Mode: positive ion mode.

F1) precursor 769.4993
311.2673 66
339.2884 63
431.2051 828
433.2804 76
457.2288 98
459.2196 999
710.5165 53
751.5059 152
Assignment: Ion formula probably C40H75NaO10P+. Another ion of the same compound would help confirm this. Retention 2237 s.

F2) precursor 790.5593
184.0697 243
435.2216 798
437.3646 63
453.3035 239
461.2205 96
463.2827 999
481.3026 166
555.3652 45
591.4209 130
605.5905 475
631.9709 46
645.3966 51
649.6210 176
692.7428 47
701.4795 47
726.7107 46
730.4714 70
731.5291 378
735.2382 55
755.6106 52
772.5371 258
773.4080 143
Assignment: Ion formula probably C42H81NO10P+. Retention 2233 s.

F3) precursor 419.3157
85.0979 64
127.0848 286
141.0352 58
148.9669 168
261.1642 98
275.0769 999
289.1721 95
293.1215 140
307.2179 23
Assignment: Composition C26H43O4+; not identified further. This scan alone may not settle the call. Much of the strong signal is not assigned to this ion. Retention 2221 s.

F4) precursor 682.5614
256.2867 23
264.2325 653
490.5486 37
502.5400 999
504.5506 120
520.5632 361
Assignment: Composition C40H76NO7+; not identified further. This scan alone may not settle the call. Retention 2214 s.

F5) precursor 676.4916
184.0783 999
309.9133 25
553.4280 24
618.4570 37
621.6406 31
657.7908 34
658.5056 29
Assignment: Composition C36H71NO8P+; not identified further. Much of the strong signal is not assigned to this ion. Retention 2236 s.

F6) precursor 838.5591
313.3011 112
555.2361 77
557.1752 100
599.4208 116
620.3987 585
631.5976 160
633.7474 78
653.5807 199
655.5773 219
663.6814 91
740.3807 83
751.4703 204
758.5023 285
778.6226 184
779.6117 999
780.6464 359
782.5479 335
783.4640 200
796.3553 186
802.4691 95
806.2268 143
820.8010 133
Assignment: Ion formula probably C46H81NO10P+. Retention 2228 s.

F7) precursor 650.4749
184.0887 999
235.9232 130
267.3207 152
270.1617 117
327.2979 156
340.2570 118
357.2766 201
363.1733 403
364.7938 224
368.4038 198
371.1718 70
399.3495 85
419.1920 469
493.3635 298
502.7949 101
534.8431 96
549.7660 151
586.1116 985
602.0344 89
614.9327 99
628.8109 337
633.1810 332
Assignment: Ion formula probably C34H69NO8P+. This scan alone may not settle the call. Retention 2223 s.

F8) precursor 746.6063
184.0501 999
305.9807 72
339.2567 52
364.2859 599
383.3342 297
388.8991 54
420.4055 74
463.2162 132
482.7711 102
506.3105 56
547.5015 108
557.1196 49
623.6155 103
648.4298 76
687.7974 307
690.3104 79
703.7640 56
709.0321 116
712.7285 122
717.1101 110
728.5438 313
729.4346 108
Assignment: Ion formula probably C42H85NO7P+. Retention 2227 s.

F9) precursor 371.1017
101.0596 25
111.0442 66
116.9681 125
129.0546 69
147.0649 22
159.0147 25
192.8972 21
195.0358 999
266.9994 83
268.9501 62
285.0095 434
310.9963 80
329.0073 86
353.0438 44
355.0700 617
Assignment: Likely siloxane background ion. Retention 2245 s.

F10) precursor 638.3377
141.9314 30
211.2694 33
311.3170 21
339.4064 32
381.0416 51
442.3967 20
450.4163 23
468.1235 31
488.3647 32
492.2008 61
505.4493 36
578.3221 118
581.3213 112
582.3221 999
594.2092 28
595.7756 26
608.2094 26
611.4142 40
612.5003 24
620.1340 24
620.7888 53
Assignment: Ion formula probably C33H54NO7P2+. Another ion of the same compound would help confirm this. Retention 2208 s.
Peaks: 582.3221 C31H52O6P2+•

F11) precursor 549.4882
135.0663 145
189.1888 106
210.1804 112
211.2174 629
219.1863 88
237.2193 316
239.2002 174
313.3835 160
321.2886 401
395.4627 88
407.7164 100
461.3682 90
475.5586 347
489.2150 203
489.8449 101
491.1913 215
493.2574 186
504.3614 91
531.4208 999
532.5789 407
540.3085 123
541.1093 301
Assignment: Composition C35H65O4+; not identified further. This scan alone may not settle the call. Retention 2240 s.

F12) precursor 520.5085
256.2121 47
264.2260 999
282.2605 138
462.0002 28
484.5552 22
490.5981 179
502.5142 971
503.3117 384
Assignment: Composition C34H66NO2+; not identified further. This scan alone may not settle the call. Much of the strong signal is not assigned to this ion. Retention 2216 s.

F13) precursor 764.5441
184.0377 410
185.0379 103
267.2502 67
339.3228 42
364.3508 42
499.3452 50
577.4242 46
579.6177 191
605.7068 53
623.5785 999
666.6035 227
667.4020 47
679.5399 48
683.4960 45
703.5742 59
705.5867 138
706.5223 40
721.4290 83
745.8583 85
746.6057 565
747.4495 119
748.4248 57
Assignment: Ion formula probably C40H79NO10P+. Retention 2229 s.
Peaks: 577.4242 C31H62O7P+; 184.0377 C4H11NO5P+

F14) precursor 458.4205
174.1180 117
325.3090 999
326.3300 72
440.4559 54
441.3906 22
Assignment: Ion formula probably C27H56NO4+. Retention 2226 s.
Peaks: 325.3090 C21H41O2+

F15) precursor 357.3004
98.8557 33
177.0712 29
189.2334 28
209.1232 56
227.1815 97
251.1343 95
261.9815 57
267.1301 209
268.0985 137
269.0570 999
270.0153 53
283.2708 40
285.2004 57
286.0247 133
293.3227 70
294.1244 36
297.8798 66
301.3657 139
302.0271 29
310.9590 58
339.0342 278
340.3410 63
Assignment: Ion formula probably C21H41O4+. This scan alone may not settle the call. Retention 2245 s.

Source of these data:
Sample origin: Homo sapiens
Instrument: LTQ Orbitrap Velos
This injection: material: cultured lung cells, lipid extract; strain: Calu-3; time: 24 h; extract: MPLEx chloroform/methanol, organic phase (lipids); method: lipidomics LC-MS/MS, positive mode, C18 column, LTQ Orbitrap Velos; treatment: mock infection
Data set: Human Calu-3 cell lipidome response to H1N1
